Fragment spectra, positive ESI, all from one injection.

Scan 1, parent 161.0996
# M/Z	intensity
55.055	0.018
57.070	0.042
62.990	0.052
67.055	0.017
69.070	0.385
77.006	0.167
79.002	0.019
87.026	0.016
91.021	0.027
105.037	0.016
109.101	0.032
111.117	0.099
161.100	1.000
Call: Ion C8H17OS+, likely [M+H]+ of C8H16OS; structure open. It comes off at 2.1 min.
Assigned peaks: 161.100 C8H17OS+ (precursor) | 111.117 C8H15+ | 109.101 C8H13+ | 105.037 C4H9OS+ | 91.021 C3H7OS+ | 87.026 C4H7S+ | 77.006 C2H5OS+ | 69.070 C5H9+ | 67.055 C5H7+ | 62.990 CH3OS+ | 57.070 C4H9+ | 55.055 C4H7+
Candidates for C8H16OS [M+H]+, with the chance of each: 1-sulfinyloctane, CCCCCCCC=S=O, p=0.22 | 3-butyl-1-oxido-2,3,4,5-tetrahydrothiophen-1-ium, CCCCC1CC[S+]([O-])C1, p=0.04 | 2,4,6-trimethylthiane 1-oxide, CC1CC(C)S(=O)C(C)C1, p=0.04 | none of these, p=0.70

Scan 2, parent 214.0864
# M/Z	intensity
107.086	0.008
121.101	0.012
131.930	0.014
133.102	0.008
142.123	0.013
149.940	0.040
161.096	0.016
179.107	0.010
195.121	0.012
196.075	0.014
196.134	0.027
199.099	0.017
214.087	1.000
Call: Best ion formula, uncertain: C13H12NO2+. It comes off at 2.1 min.

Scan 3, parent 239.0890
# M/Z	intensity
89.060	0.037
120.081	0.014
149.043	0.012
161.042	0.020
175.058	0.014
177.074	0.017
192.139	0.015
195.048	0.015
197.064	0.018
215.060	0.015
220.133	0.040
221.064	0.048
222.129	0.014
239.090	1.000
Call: Losses from the precursor: C6H6 to 161.042. Small ions: 120.081 C8H10N+, 89.060 C4H9O2+. It comes off at 2.1 min.

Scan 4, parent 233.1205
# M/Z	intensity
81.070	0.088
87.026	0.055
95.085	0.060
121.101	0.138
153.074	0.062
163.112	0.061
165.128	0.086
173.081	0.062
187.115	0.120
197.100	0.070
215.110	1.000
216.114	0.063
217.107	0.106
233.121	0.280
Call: Best ion formula, uncertain: C11H21O3S+. It comes off at 2.1 min.
Assigned peaks: 233.121 C11H21O3S+ (precursor) | 215.110 C11H19O2S+ | 197.100 C11H17OS+ | 187.115 C10H19OS+ | 165.128 C11H17O+ | 163.112 C11H15O+ | 153.074 C9H13S+ | 121.101 C9H13+ | 95.085 C7H11+ | 87.026 C4H7S+ | 81.070 C6H9+

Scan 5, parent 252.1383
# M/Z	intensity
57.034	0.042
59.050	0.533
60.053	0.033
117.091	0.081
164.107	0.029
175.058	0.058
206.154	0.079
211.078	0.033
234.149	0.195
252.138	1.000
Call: Best ion formula, uncertain: C17H18NO+. This ion alone may not settle the call. It comes off at 2.1 min.
Assigned peaks: 252.138 C17H18NO+ (precursor) | 164.107 C10H14NO+ | 59.050 C3H7O+ | 57.034 C3H5O+

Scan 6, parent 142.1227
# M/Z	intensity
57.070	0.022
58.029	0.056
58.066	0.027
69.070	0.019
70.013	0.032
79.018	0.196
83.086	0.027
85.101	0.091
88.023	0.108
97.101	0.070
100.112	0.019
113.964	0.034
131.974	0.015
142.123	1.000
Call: Composition C8H16NO+; not identified further. This scan alone may not settle the call. It comes off at 2.1 min.

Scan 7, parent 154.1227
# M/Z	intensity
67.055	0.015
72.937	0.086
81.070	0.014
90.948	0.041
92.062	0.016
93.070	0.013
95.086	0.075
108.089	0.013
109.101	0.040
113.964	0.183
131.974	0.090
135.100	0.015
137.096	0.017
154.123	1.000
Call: Composition C9H16NO+; not identified further. It comes off at 2.1 min.

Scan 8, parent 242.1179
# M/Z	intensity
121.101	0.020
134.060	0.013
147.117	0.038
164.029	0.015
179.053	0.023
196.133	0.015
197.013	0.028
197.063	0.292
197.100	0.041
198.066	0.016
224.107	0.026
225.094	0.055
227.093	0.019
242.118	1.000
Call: Small ions: 147.117 C11H15+, 121.101 C9H13+. It comes off at 2.1 min.

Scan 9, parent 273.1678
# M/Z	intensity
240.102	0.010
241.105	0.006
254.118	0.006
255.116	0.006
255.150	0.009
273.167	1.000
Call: Best ion formula, uncertain: C12H26NaO5+. This ion alone may not settle the call. It comes off at 2.1 min.

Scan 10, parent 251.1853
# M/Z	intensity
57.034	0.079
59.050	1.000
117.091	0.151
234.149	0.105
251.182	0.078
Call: [M+H]+ of C12H26O5; best candidate, uncertain: Tetrapropylene glycol, CC(O)COC(C)COC(C)COC(C)CO. It comes off at 2.2 min.
Assigned peaks: 117.091 C6H13O2+ | 59.050 C3H7O+ | 57.034 C3H5O+
Candidates for C12H26O5 [M+H]+, with the chance of each: Tetrapropylene glycol, CC(O)COC(C)COC(C)COC(C)CO, p=0.51 | CC(O)COCC(C)OC(C)COCC(C)O, p=0.07 | 1-[2-[2-(2-hydroxypropoxy)propoxy]propoxy]propan-2-ol, CC(O)COCC(C)OCC(C)OCC(C)O, p=0.06 | 3-[3-[3-(3-hydroxypropoxy)propoxy]propoxy]propan-1-ol, OCCCOCCCOCCCOCCCO, p=0.04 | none of these, p=0.32

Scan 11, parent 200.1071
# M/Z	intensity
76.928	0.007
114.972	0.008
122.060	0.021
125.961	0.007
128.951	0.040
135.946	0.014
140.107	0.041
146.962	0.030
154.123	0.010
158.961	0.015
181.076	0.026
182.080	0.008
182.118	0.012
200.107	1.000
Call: Best ion formula, uncertain: C13H14NO+. It comes off at 2.2 min.

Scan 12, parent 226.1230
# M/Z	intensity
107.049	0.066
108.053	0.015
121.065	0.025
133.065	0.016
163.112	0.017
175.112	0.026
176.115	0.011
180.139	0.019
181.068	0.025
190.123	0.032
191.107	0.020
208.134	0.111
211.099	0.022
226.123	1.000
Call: Best ion formula, uncertain: C15H16NO+. This scan alone may not settle the call. It comes off at 2.2 min.

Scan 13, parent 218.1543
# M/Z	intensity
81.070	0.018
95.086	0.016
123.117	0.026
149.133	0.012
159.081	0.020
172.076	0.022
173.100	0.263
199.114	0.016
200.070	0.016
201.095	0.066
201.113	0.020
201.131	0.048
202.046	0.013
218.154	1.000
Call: Best ion formula, uncertain: C14H20NO+. It comes off at 2.2 min.

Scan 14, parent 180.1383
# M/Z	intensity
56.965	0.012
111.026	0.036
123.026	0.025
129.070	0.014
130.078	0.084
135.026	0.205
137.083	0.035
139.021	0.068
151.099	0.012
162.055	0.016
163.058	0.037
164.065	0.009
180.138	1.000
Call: Best ion formula, uncertain: C11H18NO+. This scan alone may not settle the call. It comes off at 2.2 min.

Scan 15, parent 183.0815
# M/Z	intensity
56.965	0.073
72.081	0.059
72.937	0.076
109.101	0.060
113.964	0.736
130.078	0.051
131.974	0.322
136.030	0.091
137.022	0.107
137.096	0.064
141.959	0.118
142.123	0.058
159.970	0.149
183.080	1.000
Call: Small ions: 109.101 C8H13+, 72.081 C4H10N+. It comes off at 2.2 min.

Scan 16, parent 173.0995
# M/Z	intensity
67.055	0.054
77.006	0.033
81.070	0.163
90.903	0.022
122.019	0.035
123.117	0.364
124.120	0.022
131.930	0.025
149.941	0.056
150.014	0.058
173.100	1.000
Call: Ion C9H17OS+, likely [M+H]+ of C9H16OS; structure open. It comes off at 2.2 min.
Assigned peaks: 173.100 C9H17OS+ (precursor) | 123.117 C9H15+ | 81.070 C6H9+ | 77.006 C2H5OS+ | 67.055 C5H7+

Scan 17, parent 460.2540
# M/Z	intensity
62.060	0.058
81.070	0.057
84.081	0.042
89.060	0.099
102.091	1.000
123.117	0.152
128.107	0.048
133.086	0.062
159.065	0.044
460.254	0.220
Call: Best ion formula, uncertain: C22H38NO9+. This scan alone may not settle the call. It comes off at 2.2 min.
Assigned peaks: 460.254 C22H38NO9+ (precursor) | 159.065 C7H11O4+ | 133.086 C6H13O3+ | 128.107 C7H14NO+ | 123.117 C9H15+ | 102.091 C5H12NO+ | 89.060 C4H9O2+ | 84.081 C5H10N+ | 81.070 C6H9+ | 62.060 C2H8NO+
Candidates for C22H37NO9 [M+H]+, with the chance of each: COC(=O)CCC(=O)OC1CC(C)(C)N(CCOC(=O)CCC(=O)OCCO)C(C)(C)C1 (in silico), p=0.13 | none of these, p=0.87

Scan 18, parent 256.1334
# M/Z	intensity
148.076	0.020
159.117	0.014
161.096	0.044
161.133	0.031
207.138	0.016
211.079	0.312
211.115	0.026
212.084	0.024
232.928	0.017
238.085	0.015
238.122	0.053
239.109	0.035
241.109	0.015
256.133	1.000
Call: Best ion formula, uncertain: C16H18NO2+. It comes off at 2.2 min.

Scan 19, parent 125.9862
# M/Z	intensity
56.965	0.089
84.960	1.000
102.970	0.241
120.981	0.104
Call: Reads as calcium adduct ion (CaC3H4NO2+). It comes off at 2.2 min.

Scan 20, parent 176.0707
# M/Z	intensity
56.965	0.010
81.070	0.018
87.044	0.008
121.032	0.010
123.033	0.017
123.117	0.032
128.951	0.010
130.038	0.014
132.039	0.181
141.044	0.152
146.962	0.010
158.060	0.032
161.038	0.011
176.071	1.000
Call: Ion C10H10NO2+, likely [M+H]+ of C10H9NO2; structure open. It comes off at 2.2 min.

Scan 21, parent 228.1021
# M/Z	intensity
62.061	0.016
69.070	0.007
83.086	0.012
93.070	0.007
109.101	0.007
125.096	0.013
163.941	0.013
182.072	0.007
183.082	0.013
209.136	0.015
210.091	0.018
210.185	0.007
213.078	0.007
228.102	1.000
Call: Ion C14H14NO2+, likely [M+H]+ of C14H13NO2; structure open. It comes off at 2.2 min.

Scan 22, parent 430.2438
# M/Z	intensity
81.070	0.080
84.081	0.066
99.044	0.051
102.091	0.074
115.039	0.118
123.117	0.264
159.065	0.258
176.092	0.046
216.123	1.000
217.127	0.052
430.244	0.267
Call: Likely COC(=O)CCC(=O)OCCN1C(C)(C)CC(OC(=O)CCC(=O)OC)CC1(C)C (C21H35NO8, [M+H]+). Class: Carboxylic acids and derivatives. It comes off at 2.2 min.
Assigned peaks: 430.244 C21H36NO8+ (precursor) | 216.123 C10H18NO4+ | 176.092 C7H14NO4+ | 159.065 C7H11O4+ from *CCOC(=O)CCC(=O)OC | 123.117 C9H15+ | 115.039 C5H7O3+ from *C(=O)CCC(=O)OC | 102.091 C5H12NO+ | 99.044 C5H7O2+ | 84.081 C5H10N+ tetrahydropyridinium (piperidine type) | 81.070 C6H9+
Candidates for C21H35NO8 [M+H]+, with the chance of each: COC(=O)CCC(=O)OCCN1C(C)(C)CC(OC(=O)CCC(=O)OC)CC1(C)C, p=0.78 | none of these, p=0.22

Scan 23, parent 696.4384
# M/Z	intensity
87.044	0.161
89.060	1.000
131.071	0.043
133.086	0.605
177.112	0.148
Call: Likely HO-PEG15-OH, OCCOCCOCCOCCOCCOCCOCCOCCOCCOCCOCCOCCOCCOCCOCCO (C30H62O16, [M+NH4]+). Class: Organooxygen compounds. It comes off at 2.3 min.
Assigned peaks: 177.112 C8H17O4+ from *CCOCCOCCOCCO | 133.086 C6H13O3+ from *CCOCCOCCO | 131.071 C6H11O3+ | 89.060 C4H9O2+ from *CCOCCO | 87.044 C4H7O2+
Candidates for C30H62O16 [M+NH4]+, with the chance of each: HO-PEG15-OH, OCCOCCOCCOCCOCCOCCOCCOCCOCCOCCOCCOCCOCCOCCOCCO, p=0.89 | none of these, p=0.11

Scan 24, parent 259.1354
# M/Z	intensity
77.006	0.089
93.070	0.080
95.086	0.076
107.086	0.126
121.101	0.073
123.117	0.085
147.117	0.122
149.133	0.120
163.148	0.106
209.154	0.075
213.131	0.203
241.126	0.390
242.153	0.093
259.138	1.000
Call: Formula candidates: C13H23O3S+ (95% of fragment height). Assuming C13H23O3S+: fragments: 241.126 C13H21O2S+, 213.131 C12H21OS+, 209.154 C13H21O2+, 163.148 C12H19+, 149.133 C11H17+, 147.117 C11H15+, 123.117 C9H15+, 121.101 C9H13+, 107.086 C8H11+, 95.086 C7H11+, 93.070 C7H9+, 77.006 C2H5OS+. Losses from the precursor: H2O to 241.126, CH2O2 to 213.131. It comes off at 2.3 min.

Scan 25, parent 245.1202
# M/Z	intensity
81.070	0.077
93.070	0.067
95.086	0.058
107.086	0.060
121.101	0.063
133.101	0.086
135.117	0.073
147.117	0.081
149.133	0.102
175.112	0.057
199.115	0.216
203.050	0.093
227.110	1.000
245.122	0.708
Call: Best ion formula, uncertain: C12H21O3S+. It comes off at 2.3 min.
Assigned peaks: 245.122 C12H21O3S+ (precursor) | 227.110 C12H19O2S+ | 199.115 C11H19OS+ | 175.112 C12H15O+ | 149.133 C11H17+ | 147.117 C11H15+ | 135.117 C10H15+ | 133.101 C10H13+ | 121.101 C9H13+ | 107.086 C8H11+ | 95.086 C7H11+ | 93.070 C7H9+ | 81.070 C6H9+

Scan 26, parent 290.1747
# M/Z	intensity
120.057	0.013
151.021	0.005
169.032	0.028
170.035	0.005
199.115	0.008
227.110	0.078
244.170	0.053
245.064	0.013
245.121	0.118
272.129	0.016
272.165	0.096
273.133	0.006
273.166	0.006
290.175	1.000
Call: Best ion formula, uncertain: C17H24NO3+. It comes off at 2.3 min.

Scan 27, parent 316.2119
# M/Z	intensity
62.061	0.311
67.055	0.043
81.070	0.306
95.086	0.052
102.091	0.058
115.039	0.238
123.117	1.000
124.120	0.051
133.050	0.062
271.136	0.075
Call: Ion C16H30NO5+, likely [M+H]+ of C16H29NO5; structure open. Class: Fatty Acyls. It comes off at 2.3 min.
Assigned peaks: 133.050 C5H9O4+ | 123.117 C9H15+ | 115.039 C5H7O3+ | 102.091 C5H12NO+ | 95.086 C7H11+ | 81.070 C6H9+ | 67.055 C5H7+ | 62.061 C2H8NO+
Candidates for C16H29NO5 [M+H]+, with the chance of each: COC(=O)CCC(=O)OC1CC(C)(C)N(CCO)C(C)(C)C1 (in silico), p=0.16 | COC(=O)CCC(=O)OCCN1C(C)(C)CC(O)CC1(C)C, p=0.06 | none of these, p=0.78

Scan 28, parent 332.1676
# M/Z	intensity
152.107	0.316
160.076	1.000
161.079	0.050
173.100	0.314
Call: Formula candidates: C19H26NO2S+ (81% of fragment height). Small ions: 152.107 C9H14NO+. It comes off at 2.3 min.

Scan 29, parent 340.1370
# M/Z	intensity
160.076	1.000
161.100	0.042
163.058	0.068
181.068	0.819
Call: Best ion formula, uncertain: C14H23NNaO7+. This ion alone may not settle the call. It comes off at 2.3 min.
Assigned peaks: 160.076 C10H10NO+

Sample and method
Source given for the study: environmental samples
Instrument: Q Exactive
Preparation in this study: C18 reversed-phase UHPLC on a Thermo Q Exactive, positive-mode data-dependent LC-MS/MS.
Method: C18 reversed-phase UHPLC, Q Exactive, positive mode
Data set: EMP 500 Metabolomics
Accession: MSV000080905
